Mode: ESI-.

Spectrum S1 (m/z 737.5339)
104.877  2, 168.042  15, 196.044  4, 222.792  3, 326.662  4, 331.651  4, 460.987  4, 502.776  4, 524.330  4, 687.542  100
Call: Tentative composition C39H72F3N2O7-. Another ion of the same compound would help confirm this. Some main peaks are unassigned, so the spectrum may be mixed. RT = 388 s Collision energy 35.

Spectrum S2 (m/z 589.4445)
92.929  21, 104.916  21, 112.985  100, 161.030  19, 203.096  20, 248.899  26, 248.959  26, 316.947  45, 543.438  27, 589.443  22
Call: Tentative composition C36H61O6-. This scan alone may not settle the call. Some main peaks are unassigned, so the spectrum may be mixed. RT = 389 s Collision energy 35.

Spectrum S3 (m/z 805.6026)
116.071  2, 130.086  3, 168.113  5 <C8H14N3O->, 185.164  2, 186.123  4, 229.154  1, 298.248  2, 364.356  4, 411.259  5 <C20H35N4O5->, 433.377  3, 516.450  29 <C32H58N3O2->, 534.461  27, 564.471  14, 627.517  4, 685.596  1, 759.596  100 <C44H79N4O6- (loss of CH2O2)>
Call: Tentative composition C45H81N4O8-. RT = 379 s Collision energy 35.

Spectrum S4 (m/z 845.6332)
100.908  2, 100.933  5, 101.079  3, 110.127  2, 115.920  3, 152.983  3, 158.974  6, 168.113  7 <C8H14N3O->, 199.180  4 <C11H23N2O->, 200.046  3, 215.840  3, 249.051  4 <C11H9N2O5->, 250.728  4, 308.217  4 <C13H30N3O5->, 528.703  4, 542.467  34 <C34H60N3O2->, 560.477  32, 590.488  25, 799.628  100 <C47H83N4O6- (loss of CH2O2)>
Call: Tentative composition C48H85N4O8-. RT = 400 s Collision energy 35.

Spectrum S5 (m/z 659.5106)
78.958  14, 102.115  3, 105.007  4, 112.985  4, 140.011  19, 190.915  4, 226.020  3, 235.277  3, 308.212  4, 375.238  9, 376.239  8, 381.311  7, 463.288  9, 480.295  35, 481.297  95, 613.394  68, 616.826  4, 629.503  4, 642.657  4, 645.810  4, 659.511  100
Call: Tentative composition C36H72N2O6P-. Some main peaks are unassigned, so the spectrum may be mixed. The spectrum may be mixed. RT = 395 s Collision energy 35.

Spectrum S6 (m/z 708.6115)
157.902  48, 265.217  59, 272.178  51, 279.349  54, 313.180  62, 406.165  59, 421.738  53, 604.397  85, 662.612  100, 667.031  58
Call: Tentative composition C43H82NO6-. This scan alone may not settle the call. RT = 407 s Collision energy 35.

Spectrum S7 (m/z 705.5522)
119.904  1, 126.840  1, 140.011  31 <C2H7NO4P->, 242.285  1, 454.447  1, 656.820  1, 705.552  100 <precursor>
Call: Tentatively the lipid PE-Cer 36:0;O3 (C38H79N2O7P, [M-H]-). RT = 404 s Collision energy 35.

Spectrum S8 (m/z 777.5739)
118.064  4 <C8H8N->, 134.147  4, 137.151  5, 149.983  5, 168.042  14 <C4H11NO4P->, 196.832  5, 271.084  6, 466.787  7, 479.037  6, 717.552  100 <C39H78N2O7P- (loss of C2H4O2)>, 731.582  9
Call: Tentative composition C41H82N2O9P-. RT = 398 s Collision energy 35.

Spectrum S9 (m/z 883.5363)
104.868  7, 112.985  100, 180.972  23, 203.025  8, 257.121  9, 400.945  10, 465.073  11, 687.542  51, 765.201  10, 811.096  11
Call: Tentative composition C47H80O13P-. This scan alone may not settle the call. Some main peaks are unassigned, so the spectrum may be mixed. RT = 387 s Collision energy 35.

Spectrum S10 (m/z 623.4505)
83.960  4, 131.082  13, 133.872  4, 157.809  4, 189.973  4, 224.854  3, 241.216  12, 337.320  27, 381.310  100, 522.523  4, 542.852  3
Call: Tentative composition C34H62F3O6-. Another ion of the same compound would help confirm this. Some main peaks are unassigned, so the spectrum may be mixed. The spectrum may be mixed. RT = 397 s Collision energy 35.

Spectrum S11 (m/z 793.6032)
130.086  5 <C6H12NO2->, 140.070  1, 168.113  7, 186.124  6, 199.180  2, 225.160  1, 243.169  2, 312.264  2, 338.340  4, 407.362  4, 425.275  7, 481.792  1, 490.394  1, 490.435  37 <C28H61NO3P->, 508.403  2, 508.446  38 <C28H63NO4P->, 538.456  19 <C29H65NO5P->, 572.514  1, 673.595  1, 747.596  100 <C41H84N2O7P- (loss of CH2O2)>
Call: Tentative composition C42H86N2O9P-. This scan alone may not settle the call. RT = 394 s Collision energy 35.

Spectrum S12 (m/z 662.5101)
78.959  11 <O3P->, 102.075  5, 135.030  4, 152.011  17 <C3H7NO4P->, 227.201  24 <C14H27O2->, 255.232  6 <C16H31O2->, 499.930  4, 554.505  4, 554.554  5 <C35H72NO3->, 631.418  6, 662.512  100 <precursor>
Call: Ion C36H73NO7P-, likely [M-H]- of C36H74NO7P; structure open. Likely class: Glycerophospholipids. RT = 397 s Collision energy 35.

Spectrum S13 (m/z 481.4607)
85.896  7, 97.010  7, 205.164  7, 213.185  17 <C13H25O2->, 227.200  23 <C14H27O2->, 241.216  52 <C15H29O2->, 245.816  7, 247.176  8, 255.232  22 <C16H31O2->, 273.938  7, 284.038  8, 481.461  100 <precursor>
Call: Tentative composition C31H61O3-. The spectrum may be mixed. RT = 404 s Collision energy 35.

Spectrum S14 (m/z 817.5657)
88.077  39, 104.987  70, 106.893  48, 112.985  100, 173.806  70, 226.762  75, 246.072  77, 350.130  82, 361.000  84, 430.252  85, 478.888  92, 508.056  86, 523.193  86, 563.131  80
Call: Tentative composition C41H83N2NaO10P-. Another ion of the same compound would help confirm this. RT = 407 s Collision energy 35.

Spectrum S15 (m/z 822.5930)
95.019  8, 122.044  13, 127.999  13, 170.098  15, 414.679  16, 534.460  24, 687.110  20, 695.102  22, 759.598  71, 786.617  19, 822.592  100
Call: Tentative composition C43H84NO13-. Another ion of the same compound would help confirm this. RT = 378 s Collision energy 35.

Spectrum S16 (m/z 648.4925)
78.007  11, 88.989  10, 148.903  9, 170.853  11, 221.244  10, 279.159  11 <C16H23O4->, 315.062  11, 425.292  11 <C24H41O6->, 480.295  20, 602.488  100 <C36H64N3O4- (loss of CH2O2)>, 612.393  23, 630.572  13, 648.494  17 <precursor>
Call: The ion is C37H66N3O6-. This scan alone may not settle the call. The spectrum may be mixed. RT = 382 s Collision energy 35.

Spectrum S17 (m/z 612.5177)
86.890  11, 112.985  16, 153.869  11, 253.195  10 <C19H25->, 294.279  10 <C19H36NO->, 411.184  10, 412.684  11, 544.951  10, 564.677  10, 566.513  100 <C35H68NO4- (loss of CH2O2)>
Call: Tentative composition C36H70NO6-. RT = 399 s Collision energy 35.

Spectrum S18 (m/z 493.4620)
71.013  2, 89.024  2, 100.933  1, 112.929  1, 132.951  1, 143.107  5 <C8H15O2->, 145.048  1, 209.190  3, 225.185  2, 227.201  87 <C14H27O2->, 253.216  5 <C16H29O2->, 255.232  8 <C16H31O2->, 271.190  1, 281.247  1, 352.777  1, 402.410  1, 420.004  1, 447.352  1, 493.461  100 <precursor>
Call: Tentative composition C32H61O3-. RT = 382 s Collision energy 35.
Possible structures for C32H62O3 [M-H]- (probability): 42% [(Z,12R)-12-hydroxyoctadec-9-enyl] tetradecanoate, CCCCCCCCCCCCCC(=O)OCCCCCCCCC=CCC(O)CCCCCC; 4% 14-hydroxytetradecyl (Z)-octadec-9-enoate, CCCCCCCCC=CCCCCCCCC(=O)OCCCCCCCCCCCCCCO; 54% not listed

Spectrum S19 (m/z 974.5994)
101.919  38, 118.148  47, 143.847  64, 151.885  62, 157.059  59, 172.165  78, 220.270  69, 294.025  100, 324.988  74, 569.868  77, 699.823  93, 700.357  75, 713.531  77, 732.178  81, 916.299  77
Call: Tentative composition C48H89NNaO17-. Another ion of the same compound would help confirm this. Some main peaks are unassigned, so the spectrum may be mixed. RT = 382 s Collision energy 35.

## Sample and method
Sample origin: Homo sapiens
MS platform: Obitrap ID-X Tribrid
Decomposition stage: Skeletonised
Time: 219 days post-mortem
Clinical group: deceased body donor
Material: tibial bone
Method: HILIC, negative ESI, metabolomics
Study: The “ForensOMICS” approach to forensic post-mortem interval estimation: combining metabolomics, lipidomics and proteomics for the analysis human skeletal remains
